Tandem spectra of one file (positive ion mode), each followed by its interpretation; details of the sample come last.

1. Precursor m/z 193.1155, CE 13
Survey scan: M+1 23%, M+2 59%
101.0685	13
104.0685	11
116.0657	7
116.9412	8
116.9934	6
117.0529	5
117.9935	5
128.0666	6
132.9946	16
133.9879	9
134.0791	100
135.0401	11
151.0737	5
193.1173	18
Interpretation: By mass alone: 134.0791 C5H12NO3+, 117.0529 C5H9O3+. RT = 3.5 min

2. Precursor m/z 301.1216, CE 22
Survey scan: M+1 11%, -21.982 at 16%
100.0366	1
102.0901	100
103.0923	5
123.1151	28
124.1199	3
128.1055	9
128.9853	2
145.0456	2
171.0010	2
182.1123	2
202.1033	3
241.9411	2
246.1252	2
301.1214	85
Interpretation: By mass alone: 123.1151 C9H15+. Tentative formulas, best first: C9H21N2O9+, score 0.12. RT = 3.6 min

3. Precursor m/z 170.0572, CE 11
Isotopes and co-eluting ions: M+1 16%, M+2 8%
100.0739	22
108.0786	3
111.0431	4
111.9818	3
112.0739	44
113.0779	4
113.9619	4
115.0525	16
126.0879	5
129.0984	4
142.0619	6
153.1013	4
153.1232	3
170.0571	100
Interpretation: Precursor loses CO to 142.0619. By mass alone: 115.0525 C9H7+. RT = 3.8 min

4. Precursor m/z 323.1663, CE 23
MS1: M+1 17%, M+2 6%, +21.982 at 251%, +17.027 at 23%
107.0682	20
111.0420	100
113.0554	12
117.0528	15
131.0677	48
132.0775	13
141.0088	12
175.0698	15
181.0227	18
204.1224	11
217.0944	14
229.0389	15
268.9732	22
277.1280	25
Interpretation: By mass alone: 117.0528 C5H9O3+. RT = 3.9 min

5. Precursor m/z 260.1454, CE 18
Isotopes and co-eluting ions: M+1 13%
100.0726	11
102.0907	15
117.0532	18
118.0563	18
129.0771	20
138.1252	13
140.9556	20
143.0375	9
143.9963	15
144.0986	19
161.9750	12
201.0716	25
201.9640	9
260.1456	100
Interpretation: Precursor loses C3H9N to 201.0716. By mass alone: 102.0907 C5H12NO+. RT = 3.9 min

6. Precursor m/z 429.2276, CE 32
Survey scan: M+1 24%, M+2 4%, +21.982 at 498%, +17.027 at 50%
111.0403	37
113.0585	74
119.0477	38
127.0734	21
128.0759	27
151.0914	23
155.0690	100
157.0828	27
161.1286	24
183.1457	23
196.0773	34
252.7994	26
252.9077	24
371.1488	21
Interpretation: Unknown. RT = 4.1 min

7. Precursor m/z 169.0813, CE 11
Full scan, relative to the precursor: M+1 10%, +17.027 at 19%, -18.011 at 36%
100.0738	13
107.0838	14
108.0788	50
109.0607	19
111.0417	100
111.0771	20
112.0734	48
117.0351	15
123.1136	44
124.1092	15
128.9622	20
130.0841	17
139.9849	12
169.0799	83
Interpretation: Tentative composition C13H11+. The selected precursor is its M+2 isotope peak. RT = 4.2 min

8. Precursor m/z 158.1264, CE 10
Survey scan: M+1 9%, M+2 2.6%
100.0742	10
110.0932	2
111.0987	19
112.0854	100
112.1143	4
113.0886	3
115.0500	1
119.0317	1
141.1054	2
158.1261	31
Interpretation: Precursor loses C2H6O to 112.0854. By mass alone: 112.0854 C5H10N3+. RT = 4.2 min

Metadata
Organism: Homo sapiens
MS platform: Agilent 6550 QTOF
This injection: material: follicular fluid; method: RPLC positive mode; sample source: Follicular fluid; fertility status: Control
Project: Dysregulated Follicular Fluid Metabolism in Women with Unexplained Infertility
